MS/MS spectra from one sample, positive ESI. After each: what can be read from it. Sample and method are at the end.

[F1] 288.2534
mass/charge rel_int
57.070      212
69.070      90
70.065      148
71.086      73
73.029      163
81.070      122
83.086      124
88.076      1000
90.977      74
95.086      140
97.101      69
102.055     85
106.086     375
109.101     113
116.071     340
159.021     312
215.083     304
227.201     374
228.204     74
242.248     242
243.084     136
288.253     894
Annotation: Losses from the precursor: CH2O2 to 242.248. Ranked ion formulas (unconfirmed): C16H34NO3+ (score 0.89, explains 77%). The first would be C16H33NO3 as [M+H]+. Under C16H34NO3+: fragment formulas: 242.248 C15H32NO+, 227.201 C14H27O2+, 116.071 C5H10NO2+, 109.101 C8H13+, 106.086 C4H12NO2+, 102.055 C4H8NO2+, 97.101 C7H13+, 95.086 C7H11+, 88.076 C4H10NO+, 83.086 C6H11+, 81.070 C6H9+, 73.029 C3H5O2+, 71.086 C5H11+, 70.065 C4H8N+, 69.070 C5H9+, 57.070 C4H9+. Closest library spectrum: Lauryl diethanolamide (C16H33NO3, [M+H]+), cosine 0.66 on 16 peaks; too weak to name it. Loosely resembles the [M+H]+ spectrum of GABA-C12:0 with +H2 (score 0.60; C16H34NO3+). Retention time: 4.3 min.

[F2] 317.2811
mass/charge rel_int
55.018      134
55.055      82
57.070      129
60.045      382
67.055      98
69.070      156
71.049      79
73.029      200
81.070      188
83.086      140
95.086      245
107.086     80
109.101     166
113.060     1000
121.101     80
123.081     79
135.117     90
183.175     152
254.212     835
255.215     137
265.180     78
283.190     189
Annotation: Low-mass fragments fit 113.060 C6H9O2+, 109.101 C8H13+, 107.086 C8H11+, 95.086 C7H11+, 83.086 C6H11+, 81.070 C6H9+, 73.029 C3H5O2+, 71.049 C4H7O+, 69.070 C5H9+, 67.055 C5H7+, 60.045 C2H6NO+, 57.070 C4H9+, 55.055 C4H7+, 55.018 C3H3O+. Ranked ion formulas (unconfirmed): C17H37N2O3+ (score 0.10, explains 91%). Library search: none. Retention time: 4.4 min.

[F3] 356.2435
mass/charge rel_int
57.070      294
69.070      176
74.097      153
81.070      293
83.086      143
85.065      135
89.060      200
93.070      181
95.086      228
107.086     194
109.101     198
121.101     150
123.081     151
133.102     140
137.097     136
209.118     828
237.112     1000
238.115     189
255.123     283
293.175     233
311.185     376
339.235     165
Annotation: Tentative composition C19H34NO5+. Retention time: 4.4 min.
Peaks: m/z 311.185 C17H27O5+ loss of C2H7N | m/z 293.175 C17H25O4+ loss of C2H9NO | m/z 255.123 C13H19O5+ | m/z 209.118 C12H17O3+ | m/z 137.097 C9H13O+ | m/z 133.102 C10H13+ | m/z 123.081 C8H11O+ | m/z 109.101 C8H13+ | m/z 107.086 C8H11+ | m/z 95.086 C7H11+ | m/z 93.070 C7H9+ | m/z 85.065 C5H9O+ | m/z 83.086 C6H11+ | m/z 81.070 C6H9+ | m/z 74.097 C4H12N+ | m/z 69.070 C5H9+ | m/z 57.070 C4H9+

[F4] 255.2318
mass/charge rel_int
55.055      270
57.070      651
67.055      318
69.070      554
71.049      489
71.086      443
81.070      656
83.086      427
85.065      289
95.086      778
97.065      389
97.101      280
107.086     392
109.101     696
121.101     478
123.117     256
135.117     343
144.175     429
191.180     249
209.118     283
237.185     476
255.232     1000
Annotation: Likely formula C16H30O2 ([M+H]+, ion C16H31O2+). Retention time: 4.4 min.
Peaks: m/z 255.232 C16H31O2+ (precursor) | m/z 191.180 C14H23+ loss of C2H8O2 | m/z 135.117 C10H15+ | m/z 123.117 C9H15+ | m/z 109.101 C8H13+ | m/z 107.086 C8H11+ | m/z 97.101 C7H13+ | m/z 97.065 C6H9O+ | m/z 95.086 C7H11+ | m/z 85.065 C5H9O+ | m/z 83.086 C6H11+ | m/z 81.070 C6H9+ | m/z 71.086 C5H11+ | m/z 71.049 C4H7O+ | m/z 69.070 C5H9+ | m/z 67.055 C5H7+ | m/z 57.070 C4H9+ | m/z 55.055 C4H7+

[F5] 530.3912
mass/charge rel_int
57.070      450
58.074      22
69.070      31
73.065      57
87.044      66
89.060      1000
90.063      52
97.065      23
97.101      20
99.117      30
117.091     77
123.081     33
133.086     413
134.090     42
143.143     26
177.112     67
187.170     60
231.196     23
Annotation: [M+NH4]+ of C25H52O10; best candidate, uncertain: CCCCCCCOCCOCCOCCOCCOCCOCCOCCOCCOCCO. Likely class: Organooxygen compounds. Retention time: 4.4 min.
Peaks: m/z 187.170 C11H23O2+ | m/z 177.112 C8H17O4+ | m/z 133.086 C6H13O3+ | m/z 117.091 C6H13O2+ | m/z 89.060 C4H9O2+ | m/z 87.044 C4H7O2+ | m/z 73.065 C4H9O+ | m/z 57.070 C4H9+
Structure candidates for C25H52O10 [M+NH4]+, most likely first: CCCCCCCOCCOCCOCCOCCOCCOCCOCCOCCOCCO 0.63 | not listed 0.37

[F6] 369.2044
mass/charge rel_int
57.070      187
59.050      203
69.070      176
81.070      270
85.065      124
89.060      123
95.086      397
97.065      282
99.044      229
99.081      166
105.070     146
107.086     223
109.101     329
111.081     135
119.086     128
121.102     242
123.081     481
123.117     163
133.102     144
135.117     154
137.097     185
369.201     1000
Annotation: Low-mass fragments fit 137.097 C9H13O+, 135.117 C10H15+, 133.102 C10H13+, 123.117 C9H15+, 123.081 C8H11O+, 119.086 C9H11+, 111.081 C7H11O+, 109.101 C8H13+, 107.086 C8H11+, 105.070 C8H9+, 99.081 C6H11O+, 99.044 C5H7O2+, 97.065 C6H9O+, 95.086 C7H11+, 89.060 C4H9O2+, 85.065 C5H9O+, 81.070 C6H9+, 69.070 C5H9+, 59.050 C3H7O+, 57.070 C4H9+. Possible markers: 89.060 (polyethylene glycol unit). No confident formula. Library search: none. Retention time: 4.4 min.

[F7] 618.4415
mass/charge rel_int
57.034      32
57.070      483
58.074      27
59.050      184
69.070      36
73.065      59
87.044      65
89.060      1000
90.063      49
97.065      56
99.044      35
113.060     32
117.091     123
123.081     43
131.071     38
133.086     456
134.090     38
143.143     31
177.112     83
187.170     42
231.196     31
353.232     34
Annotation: [M+NH4]+ of C29H60O12; best candidate, uncertain: CCCCCCCOCCOCCOCCOCCOCCOCCOCCOCCOCCOCCOCCO. Retention time: 4.4 min.
Peaks: m/z 187.170 C11H23O2+ | m/z 177.112 C8H17O4+ | m/z 133.086 C6H13O3+ | m/z 123.081 C8H11O+ | m/z 117.091 C6H13O2+ | m/z 97.065 C6H9O+ | m/z 89.060 C4H9O2+ | m/z 87.044 C4H7O2+ | m/z 73.065 C4H9O+ | m/z 59.050 C3H7O+ | m/z 57.070 C4H9+
Structure candidates for C29H60O12 [M+NH4]+, most likely first: CCCCCCCOCCOCCOCCOCCOCCOCCOCCOCCOCCOCCOCCO 0.61 | not listed 0.39

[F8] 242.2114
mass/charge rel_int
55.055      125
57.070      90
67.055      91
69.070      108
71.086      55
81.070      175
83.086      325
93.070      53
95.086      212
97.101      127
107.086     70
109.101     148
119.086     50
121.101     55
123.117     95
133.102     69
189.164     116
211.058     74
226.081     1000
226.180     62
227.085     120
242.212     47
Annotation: The ion is C14H28NO2+. Retention time: 4.5 min.
Peaks: m/z 242.212 C14H28NO2+ (precursor) | m/z 226.180 C13H24NO2+ loss of CH4 | m/z 189.164 C14H21+ loss of 2 H2O + NH3 | m/z 133.102 C10H13+ | m/z 123.117 C9H15+ | m/z 119.086 C9H11+ | m/z 109.101 C8H13+ | m/z 107.086 C8H11+ | m/z 97.101 C7H13+ | m/z 95.086 C7H11+ | m/z 93.070 C7H9+ | m/z 83.086 C6H11+ | m/z 81.070 C6H9+ | m/z 71.086 C5H11+ | m/z 69.070 C5H9+ | m/z 67.055 C5H7+ | m/z 57.070 C4H9+ | m/z 55.055 C4H7+

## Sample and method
Instrument: Q Exactive
Run details: run type: blank
Study: Mono-Colonized GF Reporter Mice
Keywords: Germ-free, Mouse
